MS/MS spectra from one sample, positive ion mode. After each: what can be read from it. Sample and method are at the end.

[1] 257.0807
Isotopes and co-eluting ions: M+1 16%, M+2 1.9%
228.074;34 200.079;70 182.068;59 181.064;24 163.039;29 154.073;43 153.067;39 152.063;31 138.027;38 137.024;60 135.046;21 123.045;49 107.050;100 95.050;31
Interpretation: Tentatively Dihydrodaidzein, O=C1c2ccc(O)cc2OCC1c1ccc(O)cc1 or a related isomer (C15H12O4, [M+H]+). Confidence 0.50. Observed at 4.5 min. CE 15.
Structure candidates for C15H12O4 [M+H]+, most likely first: 18% Dihydrodaidzein, O=C1c2ccc(O)cc2OCC1c1ccc(O)cc1; 82% something else
Fragment ions: 95.050 C6H7O+; 107.050 C7H7O+; 123.045 C7H7O2+; 135.046 C8H7O2+; 137.024 C7H5O3+; 163.039 C9H7O3+ (loss of C6H6O); 181.064 C13H9O+ (loss of C2H4O3)

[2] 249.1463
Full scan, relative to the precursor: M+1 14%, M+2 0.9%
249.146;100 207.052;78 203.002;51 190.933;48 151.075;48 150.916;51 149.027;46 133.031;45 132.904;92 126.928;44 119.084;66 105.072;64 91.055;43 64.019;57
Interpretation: Not annotated. Observed at 4.6 min. CE 15.

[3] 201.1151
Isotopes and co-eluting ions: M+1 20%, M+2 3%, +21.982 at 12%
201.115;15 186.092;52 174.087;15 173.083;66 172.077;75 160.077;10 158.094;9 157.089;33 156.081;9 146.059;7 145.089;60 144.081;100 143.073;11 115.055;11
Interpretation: Precursor loses C2H4 to 173.083. By mass alone: 156.081 C11H10N+. Observed at 4.7 min. CE 15.

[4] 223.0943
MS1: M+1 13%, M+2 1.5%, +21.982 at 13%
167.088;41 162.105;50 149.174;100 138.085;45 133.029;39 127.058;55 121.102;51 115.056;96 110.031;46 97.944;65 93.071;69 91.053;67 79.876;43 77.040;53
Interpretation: Precursor loses C5H8O4 to 91.053. By mass alone: 93.071 C7H9+. Observed at 4.9 min. CE 15.

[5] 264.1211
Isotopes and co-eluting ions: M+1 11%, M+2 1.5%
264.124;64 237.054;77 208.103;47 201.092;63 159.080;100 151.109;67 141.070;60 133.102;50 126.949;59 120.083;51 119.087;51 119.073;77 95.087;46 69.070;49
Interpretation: By mass alone: 133.102 C10H13+, 95.087 C7H11+, 69.070 C5H9+. Observed at 4.9 min. CE 15.

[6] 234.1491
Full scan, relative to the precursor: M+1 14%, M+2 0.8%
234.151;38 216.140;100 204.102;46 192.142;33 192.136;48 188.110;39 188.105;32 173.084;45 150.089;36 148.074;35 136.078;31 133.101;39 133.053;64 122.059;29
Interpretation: Ion formula C14H20NO2+; adduct and structure open. Much of the strong signal is not assigned to this ion. Observed at 5.0 min. CE 15.

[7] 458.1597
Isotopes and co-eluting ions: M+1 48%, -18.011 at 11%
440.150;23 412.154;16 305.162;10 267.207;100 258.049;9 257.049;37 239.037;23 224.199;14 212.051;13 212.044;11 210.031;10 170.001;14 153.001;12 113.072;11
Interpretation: Precursor loses H2O to 440.150, CH2O2 to 412.154. By mass alone: 113.072 C5H9N2O+. Observed at 5.6 min. CE 15.

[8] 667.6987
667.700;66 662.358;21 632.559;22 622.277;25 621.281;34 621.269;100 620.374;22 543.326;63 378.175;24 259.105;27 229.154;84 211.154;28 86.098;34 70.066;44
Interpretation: By mass alone: 86.098 C5H12N+, 70.066 C4H8N+. Commonly read as 86.098 (leucine or isoleucine immonium), 70.066 (proline immonium), though other structures fit. The spectrum may be mixed. Observed at 5.7 min. CE 15.

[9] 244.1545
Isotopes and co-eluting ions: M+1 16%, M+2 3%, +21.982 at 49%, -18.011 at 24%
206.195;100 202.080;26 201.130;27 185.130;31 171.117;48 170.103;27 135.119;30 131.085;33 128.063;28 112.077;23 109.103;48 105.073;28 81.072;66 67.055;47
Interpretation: Ion formula probably C12H22NO4+. This spectrum alone may not be enough to confirm it. Much of the strong signal is not assigned to this ion. Observed at 6.3 min. CE 15.

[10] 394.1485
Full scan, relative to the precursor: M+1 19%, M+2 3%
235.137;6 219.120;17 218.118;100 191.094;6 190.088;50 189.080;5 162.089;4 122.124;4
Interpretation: Ion C19H24NO8+, likely [M+H]+ of C19H23NO8; structure open. A better scan would help confirm this. Confidence 0.81. Observed at 6.5 min. CE 15.
Fragment ions: 190.088 C11H12NO2+; 218.118 C13H16NO2+

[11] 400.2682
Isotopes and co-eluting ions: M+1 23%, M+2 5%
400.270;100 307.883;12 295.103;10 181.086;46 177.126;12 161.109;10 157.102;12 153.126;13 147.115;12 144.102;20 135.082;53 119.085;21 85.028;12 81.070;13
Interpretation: By mass alone: 157.102 C12H13+. Observed at 6.5 min. CE 15.

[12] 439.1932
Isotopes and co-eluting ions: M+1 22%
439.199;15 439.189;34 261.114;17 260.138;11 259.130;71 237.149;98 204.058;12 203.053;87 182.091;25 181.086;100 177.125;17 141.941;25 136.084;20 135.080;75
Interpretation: Ion formula probably C20H32NaO9+. Confidence 0.68. Observed at 6.5 min. CE 15.
Fragment ions: 135.080 C9H11O+; 177.125 C10H18NaO+; 203.053 C6H12NaO6+; 259.130 C14H20NaO3+; 439.199 precursor

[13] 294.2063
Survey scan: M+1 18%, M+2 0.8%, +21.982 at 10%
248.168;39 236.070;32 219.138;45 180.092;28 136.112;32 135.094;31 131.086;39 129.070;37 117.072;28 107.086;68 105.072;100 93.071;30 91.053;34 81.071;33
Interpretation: Ion formula probably C17H28NO3+. Confidence 0.83. Observed at 6.6 min. CE 15.
Fragment ions: 81.071 C6H9+; 91.053 C7H7+; 93.071 C7H9+; 105.072 C8H9+; 107.086 C8H11+; 129.070 C10H9+; 131.086 C10H11+; 136.112 C9H14N+; 219.138 C14H19O2+ (loss of C3H9NO); 248.168 C15H22NO2+ (loss of C2H6O)

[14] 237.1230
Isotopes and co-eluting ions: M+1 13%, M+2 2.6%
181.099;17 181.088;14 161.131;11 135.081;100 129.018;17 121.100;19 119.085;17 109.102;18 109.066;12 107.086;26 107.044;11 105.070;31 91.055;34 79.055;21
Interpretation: Ion formula probably C12H17N2O3+. A better scan would help confirm this. Confidence 0.83. Observed at 6.8 min. CE 15.
Structure candidates for C12H16N2O3 [M+H]+, most likely first: 24% Hexobarbital, CN1C(=O)NC(=O)C(C)(C2=CCCCC2)C1=O; 9% Cyclobarbital, CCC1(C2=CCCCC2)C(=O)NC(=O)NC1=O; 67% something else
Fragment ions: 79.055 C6H7+; 91.055 C7H7+; 105.070 C8H9+; 107.044 C2H7N2O3+; 107.086 C8H11+; 109.066 C7H9O+; 109.102 C8H13+; 119.085 C9H11+; 135.081 C9H11O+; 181.088 C10H13O3+ (loss of C2H4N2); 181.099 C9H13N2O2+ (loss of C3H4O)

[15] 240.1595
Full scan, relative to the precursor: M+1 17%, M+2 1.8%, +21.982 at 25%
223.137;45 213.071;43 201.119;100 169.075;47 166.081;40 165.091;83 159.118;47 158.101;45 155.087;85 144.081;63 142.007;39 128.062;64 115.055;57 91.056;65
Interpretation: Ion formula probably C13H22NO3+. Observed at 7.2 min. CE 15.

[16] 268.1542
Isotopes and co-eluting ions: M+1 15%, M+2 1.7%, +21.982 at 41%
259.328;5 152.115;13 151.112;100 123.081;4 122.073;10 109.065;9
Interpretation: Ion formula probably C14H22NO4+. A better scan would help confirm this. Confidence 0.88. Observed at 7.3 min. CE 15.
Fragment ions: 109.065 C7H9O+; 123.081 C8H11O+; 151.112 C10H15O+

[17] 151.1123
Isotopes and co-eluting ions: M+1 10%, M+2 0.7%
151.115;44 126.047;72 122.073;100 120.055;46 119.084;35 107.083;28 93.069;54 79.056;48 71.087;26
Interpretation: Ion C10H15O+, likely [M+H]+ of C10H14O; structure open. Confidence 0.74. Observed at 7.3 min. CE 15.
Structure candidates for C10H14O [M+H]+, most likely first: 35% Safranal, CC1=C(C=O)C(C)(C)CC=C1; 6% 4-ethyl-2-methoxycyclohepta-1,3,5-triene, CCC1=CC(OC)=CCC=C1; 5% 4-ethyl-1-methoxycyclohepta-1,3,5-triene, CCC1=CC=C(OC)CC=C1; 54% something else
Fragment ions: 71.087 C5H11+ (loss of C5H4O); 79.056 C6H7+ (loss of C4H8O); 93.069 C7H9+ (loss of C3H6O)

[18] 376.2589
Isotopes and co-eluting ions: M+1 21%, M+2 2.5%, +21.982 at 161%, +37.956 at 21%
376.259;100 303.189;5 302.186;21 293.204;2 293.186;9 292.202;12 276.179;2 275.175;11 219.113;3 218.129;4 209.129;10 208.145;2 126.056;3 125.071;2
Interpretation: Likely CC(C)(C)C(=O)Nc1cc(NC(=O)C(C)(C)C)cc(NC(=O)C(C)(C)C)c1 (C21H33N3O3, [M+H]+). Confidence 0.70. Observed at 7.7 min. CE 15.
Structure candidates for C21H33N3O3 [M+H]+, most likely first: 70% CC(C)(C)C(=O)Nc1cc(NC(=O)C(C)(C)C)cc(NC(=O)C(C)(C)C)c1; 30% something else
Fragment ions: 125.071 C6H9N2O+; 126.056 C6H8NO2+; 208.145 C11H18N3O+; 209.129 C11H17N2O2+; 218.129 C12H16N3O+; 219.113 C12H15N2O2+; 275.175 C16H23N2O2+ from *c1cc(NC(=O)C(C)(C)C)cc(NC(=O)C(C)(C)C)c1; 292.202 C16H26N3O2+ from *Nc1cc(NC(=O)C(C)(C)C)cc(NC(=O)C(C)(C)C)c1; 293.186 C16H25N2O3+ (loss of C5H9N); 302.186 C17H24N3O2+ (loss of C4H10O); 376.259 precursor

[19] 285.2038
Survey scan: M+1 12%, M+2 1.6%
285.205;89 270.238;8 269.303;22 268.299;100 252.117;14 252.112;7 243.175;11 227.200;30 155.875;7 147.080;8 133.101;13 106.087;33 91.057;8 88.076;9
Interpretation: By mass alone: 106.087 C4H12NO2+. Observed at 8.0 min. CE 15.

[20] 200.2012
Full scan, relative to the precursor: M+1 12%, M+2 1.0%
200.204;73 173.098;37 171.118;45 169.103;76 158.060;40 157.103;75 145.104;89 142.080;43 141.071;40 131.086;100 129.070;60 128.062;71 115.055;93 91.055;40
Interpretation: Ion formula probably C12H26NO+. Much of the strong signal is not assigned to this ion. Observed at 8.4 min. CE 15.

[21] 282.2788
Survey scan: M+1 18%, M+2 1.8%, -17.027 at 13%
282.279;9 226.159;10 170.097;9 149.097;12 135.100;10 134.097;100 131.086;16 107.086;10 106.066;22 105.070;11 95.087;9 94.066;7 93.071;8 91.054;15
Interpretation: Formula candidates: C18H36NO+, score 0.64. The first would be C18H35NO as [M+H]+. Under C18H36NO+: peaks explained: 107.086 C8H11+, 105.070 C8H9+, 95.087 C7H11+, 94.066 C6H8N+, 93.071 C7H9+, 91.054 C7H7+. Observed at 9.5 min. CE 15.

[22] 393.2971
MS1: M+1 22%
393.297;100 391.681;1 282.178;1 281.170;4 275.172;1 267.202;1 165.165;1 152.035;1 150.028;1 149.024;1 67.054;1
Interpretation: Ion formula probably C22H42NaO4+. Observed at 10.2 min. CE 15.

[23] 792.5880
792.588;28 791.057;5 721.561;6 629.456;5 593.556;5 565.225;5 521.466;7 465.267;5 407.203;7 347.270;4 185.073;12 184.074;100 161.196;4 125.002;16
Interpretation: Ion C46H83NO7P+, likely [M+H]+ of C46H82NO7P; structure open. Confidence 0.84. The spectrum may be mixed. Observed at 11.7 min. CE 15.
Fragment ions: 184.074 C5H15NO4P+; 347.270 C19H40O3P+; 593.556 C38H73O4+; 629.456 C35H66O7P+; 721.561 C43H78O6P+ (loss of C3H5NO); 792.588 precursor

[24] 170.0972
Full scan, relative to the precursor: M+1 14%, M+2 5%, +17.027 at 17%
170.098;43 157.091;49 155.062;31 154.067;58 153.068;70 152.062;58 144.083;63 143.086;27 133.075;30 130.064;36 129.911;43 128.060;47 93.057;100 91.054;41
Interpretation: Ion formula probably C12H12N+. Observed at 11.8 min. CE 15.

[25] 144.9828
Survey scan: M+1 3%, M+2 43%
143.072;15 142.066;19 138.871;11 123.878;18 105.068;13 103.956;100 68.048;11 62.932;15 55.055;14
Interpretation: Unknown. Observed at 12.1 min. CE 15.

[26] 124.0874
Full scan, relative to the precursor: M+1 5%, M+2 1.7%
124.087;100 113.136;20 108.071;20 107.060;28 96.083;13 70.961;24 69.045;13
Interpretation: Ion C6H10N3+, likely [M+H]+ of C6H9N3; structure open. Observed at 12.2 min. CE 15.

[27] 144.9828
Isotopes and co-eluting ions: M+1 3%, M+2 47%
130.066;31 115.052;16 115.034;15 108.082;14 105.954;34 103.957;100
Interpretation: No annotation. Observed at 12.5 min. CE 15.

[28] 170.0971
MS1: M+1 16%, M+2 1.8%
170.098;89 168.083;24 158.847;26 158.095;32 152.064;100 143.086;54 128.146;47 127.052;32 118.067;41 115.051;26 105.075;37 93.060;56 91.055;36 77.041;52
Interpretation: Ion formula C12H12N+; adduct and structure open. Observed at 12.7 min. CE 15.

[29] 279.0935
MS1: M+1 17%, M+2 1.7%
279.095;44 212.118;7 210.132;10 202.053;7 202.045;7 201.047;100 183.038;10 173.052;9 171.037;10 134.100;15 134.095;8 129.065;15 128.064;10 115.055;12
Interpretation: [M+H]+ of C18H15OP; best candidate, uncertain: Triphenylphosphine oxide, O=P(c1ccccc1)(c1ccccc1)c1ccccc1. Confidence 0.58. Observed at 12.7 min. CE 15.
Structure candidates for C18H15OP [M+H]+, most likely first: 58% Triphenylphosphine oxide, O=P(c1ccccc1)(c1ccccc1)c1ccccc1; 42% something else
Fragment ions: 201.047 C12H10OP+ (loss of C6H6); 279.095 precursor

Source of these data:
Acquired on: Waters SYNAPT G2-S
